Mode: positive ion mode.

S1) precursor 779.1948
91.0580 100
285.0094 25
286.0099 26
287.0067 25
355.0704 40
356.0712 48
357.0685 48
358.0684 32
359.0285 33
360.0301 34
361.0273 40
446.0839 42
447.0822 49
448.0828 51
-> No annotation. Eluted at 783 s.

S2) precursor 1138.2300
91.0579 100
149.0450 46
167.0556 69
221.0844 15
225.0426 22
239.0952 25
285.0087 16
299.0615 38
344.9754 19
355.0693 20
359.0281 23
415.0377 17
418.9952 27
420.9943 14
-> Reads as siloxane background ion. (p = 0.95). Eluted at 777 s.

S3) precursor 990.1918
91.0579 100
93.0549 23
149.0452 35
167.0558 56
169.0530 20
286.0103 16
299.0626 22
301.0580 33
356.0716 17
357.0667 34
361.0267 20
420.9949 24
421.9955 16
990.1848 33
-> By mass alone: 149.0452 C5H9O5+, 93.0549 C3H9O3+. Eluted at 783 s.

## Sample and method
Source given for the study: environmental samples
Acquired on: Q Exactive
Preparation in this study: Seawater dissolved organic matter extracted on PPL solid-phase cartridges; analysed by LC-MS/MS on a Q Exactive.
This injection: extract: PPL solid phase extraction; material: seawater dissolved organic matter (PPL extract); setting: coastal survey (SMART)
Study: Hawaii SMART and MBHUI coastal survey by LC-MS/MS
Tags: DOM, Hawaii, Non-targeted LC-MS/MS
